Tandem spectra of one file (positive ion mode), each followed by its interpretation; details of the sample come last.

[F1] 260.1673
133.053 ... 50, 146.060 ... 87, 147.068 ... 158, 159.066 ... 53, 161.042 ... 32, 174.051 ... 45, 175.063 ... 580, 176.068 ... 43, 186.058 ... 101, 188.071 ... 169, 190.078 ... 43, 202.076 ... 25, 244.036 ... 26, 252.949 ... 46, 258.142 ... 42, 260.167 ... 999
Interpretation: C16H22NO2+; most likely C16H21NO2 as [M+H]+. No structure assigned. Estimated probability 0.76. Retention time: 6.2 min.
Structure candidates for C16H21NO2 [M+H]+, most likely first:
2-heptyl-3-hydroxy-4(1H)-Quinolone, CCCCCCCc1nc2ccccc2c(O)c1O (0.37)
other (0.63)
Peak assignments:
146.060 C9H8NO+
188.071 C11H10NO2+ (loss of C5H12)
260.167 C16H22NO2+ (precursor)

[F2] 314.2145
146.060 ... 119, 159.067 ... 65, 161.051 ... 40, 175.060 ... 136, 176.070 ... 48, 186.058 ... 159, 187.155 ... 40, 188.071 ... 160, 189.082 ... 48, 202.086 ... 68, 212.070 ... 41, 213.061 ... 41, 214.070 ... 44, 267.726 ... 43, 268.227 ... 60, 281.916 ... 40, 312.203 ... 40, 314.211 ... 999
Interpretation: Best ion formula, uncertain: C20H28NO2+. This scan alone may not settle the call. Retention time: 6.2 min.

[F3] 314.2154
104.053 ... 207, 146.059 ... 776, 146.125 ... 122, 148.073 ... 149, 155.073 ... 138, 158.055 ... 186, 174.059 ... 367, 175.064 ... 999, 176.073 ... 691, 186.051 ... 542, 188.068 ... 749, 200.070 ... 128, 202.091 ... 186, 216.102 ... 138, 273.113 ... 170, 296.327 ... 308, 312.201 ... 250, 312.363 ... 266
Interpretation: Best ion formula, uncertain: C20H28NO2+. This scan alone may not settle the call. Much of the strong signal is not assigned to this ion. Retention time: 6.3 min.

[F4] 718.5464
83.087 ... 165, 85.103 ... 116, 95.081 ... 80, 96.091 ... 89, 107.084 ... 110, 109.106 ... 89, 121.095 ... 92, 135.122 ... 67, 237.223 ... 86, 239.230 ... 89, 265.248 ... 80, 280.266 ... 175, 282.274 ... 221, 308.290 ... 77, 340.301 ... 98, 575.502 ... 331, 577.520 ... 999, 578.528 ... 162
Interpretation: C39H77NO8P+; most likely C39H76NO8P as [M+H]+. No structure assigned. Estimated probability 0.71. Retention time: 6.3 min.
Peak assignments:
83.087 C6H11+
107.084 C8H11+
237.223 C16H29O+
280.266 C18H34NO+
340.301 C24H38N+
575.502 C37H67O4+
577.520 C37H69O4+
578.528 C33H73NO4P+

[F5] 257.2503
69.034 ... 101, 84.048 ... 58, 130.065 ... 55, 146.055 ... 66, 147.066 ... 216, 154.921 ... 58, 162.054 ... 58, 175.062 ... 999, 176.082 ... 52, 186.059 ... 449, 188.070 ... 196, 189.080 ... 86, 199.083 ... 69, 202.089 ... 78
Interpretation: Best ion formula, uncertain: C16H33O2+. This scan alone may not settle the call. Much of the strong signal is not assigned to this ion. Retention time: 6.3 min.

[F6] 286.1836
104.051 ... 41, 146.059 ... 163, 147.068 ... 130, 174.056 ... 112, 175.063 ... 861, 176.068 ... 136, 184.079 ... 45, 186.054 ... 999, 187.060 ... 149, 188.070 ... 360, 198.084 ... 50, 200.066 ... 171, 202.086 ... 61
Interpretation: Likely calcium adduct ion: CaC15H29NNa+. Estimated probability 0.79. Retention time: 6.4 min.

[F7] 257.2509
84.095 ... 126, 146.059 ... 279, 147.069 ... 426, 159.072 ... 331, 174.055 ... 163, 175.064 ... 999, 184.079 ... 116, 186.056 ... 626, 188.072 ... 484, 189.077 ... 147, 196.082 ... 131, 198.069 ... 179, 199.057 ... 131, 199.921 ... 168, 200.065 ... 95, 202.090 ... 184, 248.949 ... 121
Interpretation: Best ion formula, uncertain: C16H33O2+. This scan alone may not settle the call. Much of the strong signal is not assigned to this ion. Retention time: 6.4 min.

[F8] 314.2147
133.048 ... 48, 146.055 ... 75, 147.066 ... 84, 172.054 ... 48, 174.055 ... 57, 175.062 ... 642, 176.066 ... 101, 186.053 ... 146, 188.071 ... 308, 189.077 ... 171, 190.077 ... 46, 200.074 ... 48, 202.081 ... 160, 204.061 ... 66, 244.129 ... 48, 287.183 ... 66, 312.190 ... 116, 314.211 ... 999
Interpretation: Reads as metal adduct ion. Estimated probability 0.77. Retention time: 6.4 min.

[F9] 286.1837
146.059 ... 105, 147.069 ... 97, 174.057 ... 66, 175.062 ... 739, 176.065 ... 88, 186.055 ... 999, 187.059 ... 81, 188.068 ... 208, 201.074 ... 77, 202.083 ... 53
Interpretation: Likely calcium adduct ion: CaC15H29NNa+. Estimated probability 0.79. Retention time: 6.4 min.

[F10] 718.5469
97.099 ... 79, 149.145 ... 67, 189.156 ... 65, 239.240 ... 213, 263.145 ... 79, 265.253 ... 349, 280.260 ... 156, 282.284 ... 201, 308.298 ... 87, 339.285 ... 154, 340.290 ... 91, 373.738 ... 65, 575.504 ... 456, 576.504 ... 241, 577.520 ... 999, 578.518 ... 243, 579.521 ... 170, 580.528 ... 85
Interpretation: Probably PE 34:1, C39H76NO8P, as [M+H]+. Estimated probability 0.72. Retention time: 6.4 min.
Peak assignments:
97.099 C7H13+
263.145 C19H19O+
265.253 C18H33O+
280.260 C18H34NO+
308.298 C20H38NO+
575.504 C37H67O4+
577.520 C37H69O4+

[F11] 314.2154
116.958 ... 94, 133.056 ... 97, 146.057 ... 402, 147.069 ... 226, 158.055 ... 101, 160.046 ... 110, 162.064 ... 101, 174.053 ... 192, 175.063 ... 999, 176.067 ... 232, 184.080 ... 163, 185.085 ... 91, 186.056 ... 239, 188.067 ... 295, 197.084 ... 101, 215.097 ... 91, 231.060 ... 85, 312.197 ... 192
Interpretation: Reads as metal adduct ion. Estimated probability 0.77. Retention time: 6.4 min.

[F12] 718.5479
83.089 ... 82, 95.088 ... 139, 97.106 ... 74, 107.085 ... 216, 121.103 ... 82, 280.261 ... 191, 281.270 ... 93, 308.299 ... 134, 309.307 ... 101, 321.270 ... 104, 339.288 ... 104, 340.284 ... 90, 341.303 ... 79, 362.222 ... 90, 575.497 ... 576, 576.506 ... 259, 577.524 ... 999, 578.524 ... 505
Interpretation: C39H77NO8P+; most likely C39H76NO8P as [M+H]+. No structure assigned. Class: Glycerophospholipids. This scan alone may not settle the call. Estimated probability 0.86. Retention time: 6.5 min.
Peak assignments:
107.085 C8H11+
280.261 C18H34NO+
339.288 C21H39O3+
340.284 C20H38NO3+
341.303 C21H41O3+
576.506 C33H71NO4P+
577.524 C37H69O4+
578.524 C33H73NO4P+

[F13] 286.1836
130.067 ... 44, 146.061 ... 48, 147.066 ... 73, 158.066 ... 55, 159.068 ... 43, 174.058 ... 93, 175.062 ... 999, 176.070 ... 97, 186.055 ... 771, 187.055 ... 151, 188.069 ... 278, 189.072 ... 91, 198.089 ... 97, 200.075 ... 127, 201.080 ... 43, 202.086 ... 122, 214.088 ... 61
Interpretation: Likely calcium adduct ion: CaC15H29NNa+. Estimated probability 0.79. Retention time: 6.6 min.

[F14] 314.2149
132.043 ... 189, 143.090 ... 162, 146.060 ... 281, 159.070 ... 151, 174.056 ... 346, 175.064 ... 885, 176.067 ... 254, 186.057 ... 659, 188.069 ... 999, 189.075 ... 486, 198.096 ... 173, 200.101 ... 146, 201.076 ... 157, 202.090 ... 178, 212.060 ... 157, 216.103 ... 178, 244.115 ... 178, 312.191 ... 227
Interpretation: C20H28NO2+; most likely C20H27NO2 as [M+H]+. No structure assigned. Class: Quinolines and derivatives. This scan alone may not settle the call. Estimated probability 0.83. Retention time: 6.6 min.
Structure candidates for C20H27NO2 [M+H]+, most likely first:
1-hydroxy-2-[(Z)-undec-4-enyl]quinolin-4-one, CCCCCCC=CCCCc1cc(=O)c2ccccc2n1O (0.18)
CCCCCCC=CCCCc1[nH]c2ccccc2c(=O)c1O (in silico) (0.03)
other (0.79)
Peak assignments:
132.043 C8H6NO+
146.060 C9H8NO+
174.056 C10H8NO2+
186.057 C11H8NO2+
188.069 C11H10NO2+
216.103 C13H14NO2+ (loss of C7H14)

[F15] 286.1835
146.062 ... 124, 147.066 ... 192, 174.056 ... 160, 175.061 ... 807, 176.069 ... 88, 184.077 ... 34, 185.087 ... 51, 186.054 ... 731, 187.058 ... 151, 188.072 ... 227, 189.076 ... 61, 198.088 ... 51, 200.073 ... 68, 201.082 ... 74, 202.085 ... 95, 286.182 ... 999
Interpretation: Likely calcium adduct ion: CaC15H29NNa+. Estimated probability 0.79. Retention time: 6.6 min.

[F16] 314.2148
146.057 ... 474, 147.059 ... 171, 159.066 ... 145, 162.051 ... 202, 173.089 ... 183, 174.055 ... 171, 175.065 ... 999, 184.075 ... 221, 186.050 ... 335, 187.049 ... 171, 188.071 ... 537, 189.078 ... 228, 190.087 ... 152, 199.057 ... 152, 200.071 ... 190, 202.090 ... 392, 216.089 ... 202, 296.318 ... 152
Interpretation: Reads as metal adduct ion. Estimated probability 0.77. Retention time: 6.6 min.

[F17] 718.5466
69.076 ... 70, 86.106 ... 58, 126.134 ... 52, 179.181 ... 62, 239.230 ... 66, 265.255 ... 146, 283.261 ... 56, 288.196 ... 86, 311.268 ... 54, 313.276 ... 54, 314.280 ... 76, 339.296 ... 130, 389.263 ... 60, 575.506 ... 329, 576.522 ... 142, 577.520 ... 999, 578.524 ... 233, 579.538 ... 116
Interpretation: C39H77NO8P+; most likely C39H76NO8P as [M+H]+. No structure assigned. Class: Glycerophospholipids. This scan alone may not settle the call. Estimated probability 0.80. Retention time: 6.6 min.
Peak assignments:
179.181 C13H23+
265.255 C18H33O+
283.261 C18H35O2+
288.196 C18H26NO2+
313.276 C19H37O3+
575.506 C37H67O4+
577.520 C37H69O4+
579.538 C37H71O4+

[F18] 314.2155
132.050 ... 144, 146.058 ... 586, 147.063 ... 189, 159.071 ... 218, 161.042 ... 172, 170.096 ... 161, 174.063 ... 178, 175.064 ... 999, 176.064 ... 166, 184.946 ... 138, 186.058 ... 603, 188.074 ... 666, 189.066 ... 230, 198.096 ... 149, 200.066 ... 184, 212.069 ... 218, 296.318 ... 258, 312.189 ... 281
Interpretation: Best ion formula, uncertain: C20H28NO2+. This scan alone may not settle the call. Retention time: 6.6 min.

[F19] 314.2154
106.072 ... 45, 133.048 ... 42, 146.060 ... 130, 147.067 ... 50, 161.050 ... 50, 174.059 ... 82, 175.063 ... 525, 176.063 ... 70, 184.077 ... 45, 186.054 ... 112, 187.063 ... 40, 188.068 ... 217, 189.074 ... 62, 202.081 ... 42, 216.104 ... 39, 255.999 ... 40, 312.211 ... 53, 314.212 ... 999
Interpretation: Reads as metal adduct ion. Estimated probability 0.77. Retention time: 6.7 min.

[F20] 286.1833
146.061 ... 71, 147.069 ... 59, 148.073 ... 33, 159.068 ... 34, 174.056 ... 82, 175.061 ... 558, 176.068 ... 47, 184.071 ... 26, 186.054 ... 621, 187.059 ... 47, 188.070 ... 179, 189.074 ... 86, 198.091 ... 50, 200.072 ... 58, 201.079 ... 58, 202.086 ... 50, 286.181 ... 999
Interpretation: Likely calcium adduct ion: CaC15H29NNa+. Estimated probability 0.79. Retention time: 6.8 min.

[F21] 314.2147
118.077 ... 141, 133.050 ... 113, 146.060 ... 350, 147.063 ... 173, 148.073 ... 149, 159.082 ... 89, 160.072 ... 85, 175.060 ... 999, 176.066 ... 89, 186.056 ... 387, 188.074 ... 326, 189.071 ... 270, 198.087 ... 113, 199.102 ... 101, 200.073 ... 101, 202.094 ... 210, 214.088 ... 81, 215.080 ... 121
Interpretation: Best ion formula, uncertain: C20H28NO2+. This scan alone may not settle the call. Retention time: 6.8 min.

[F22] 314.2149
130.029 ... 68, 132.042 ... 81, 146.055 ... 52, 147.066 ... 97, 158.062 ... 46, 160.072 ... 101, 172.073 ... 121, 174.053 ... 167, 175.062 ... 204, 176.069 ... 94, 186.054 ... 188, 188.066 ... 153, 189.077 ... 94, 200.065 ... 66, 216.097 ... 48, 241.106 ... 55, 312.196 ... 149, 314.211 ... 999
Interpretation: Best ion formula, uncertain: C20H28NO2+. This scan alone may not settle the call. Retention time: 6.8 min.

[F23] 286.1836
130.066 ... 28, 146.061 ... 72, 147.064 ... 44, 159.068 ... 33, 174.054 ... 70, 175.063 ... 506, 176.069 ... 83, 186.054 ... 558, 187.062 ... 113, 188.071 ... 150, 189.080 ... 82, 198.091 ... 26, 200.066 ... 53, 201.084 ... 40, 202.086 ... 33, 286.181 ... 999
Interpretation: Likely calcium adduct ion: CaC15H29NNa+. Estimated probability 0.79. Retention time: 6.9 min.

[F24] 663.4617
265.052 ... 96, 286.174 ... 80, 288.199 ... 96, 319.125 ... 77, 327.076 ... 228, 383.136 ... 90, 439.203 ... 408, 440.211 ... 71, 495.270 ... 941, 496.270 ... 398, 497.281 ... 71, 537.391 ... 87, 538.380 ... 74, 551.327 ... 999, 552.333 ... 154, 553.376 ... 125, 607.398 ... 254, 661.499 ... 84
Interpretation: [M+H]+ of C42H63O4P, probably Tris(2,4-di-tert-butylphenyl)phosphate, CC(C)(C)c1ccc(OP(=O)(Oc2ccc(C(C)(C)C)cc2C(C)(C)C)Oc2ccc(C(C)(C)C)cc2C(C)(C)C)c(C(C)(C)C)c1. Class: Organic phosphoric acids and derivatives. Estimated probability 0.81. Retention time: 6.9 min.
Structure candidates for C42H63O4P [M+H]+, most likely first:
Tris(2,4-di-tert-butylphenyl)phosphate, CC(C)(C)c1ccc(OP(=O)(Oc2ccc(C(C)(C)C)cc2C(C)(C)C)Oc2ccc(C(C)(C)C)cc2C(C)(C)C)c(C(C)(C)C)c1 (0.81)
other (0.19)
Peak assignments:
327.076 C18H16O4P+
439.203 C26H32O4P+
495.270 C30H40O4P+
497.281 C30H42O4P+
551.327 C34H48O4P+
553.376 C35H54O3P+
607.398 C38H56O4P+ (loss of C4H8)

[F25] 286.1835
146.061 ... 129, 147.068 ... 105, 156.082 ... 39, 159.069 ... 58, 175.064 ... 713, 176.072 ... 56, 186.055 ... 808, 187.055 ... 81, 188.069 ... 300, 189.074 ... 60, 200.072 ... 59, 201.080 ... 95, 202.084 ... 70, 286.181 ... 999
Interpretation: Likely calcium adduct ion: CaC15H29NNa+. Estimated probability 0.79. Retention time: 6.9 min.

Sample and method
Source: Pseudomonas aeruginosa
Instrument: microTOF LC
Preparation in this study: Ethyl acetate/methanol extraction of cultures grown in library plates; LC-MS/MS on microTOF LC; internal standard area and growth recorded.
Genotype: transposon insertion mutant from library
Strain: PA14
Extract: ethyl acetate/methanol
Project: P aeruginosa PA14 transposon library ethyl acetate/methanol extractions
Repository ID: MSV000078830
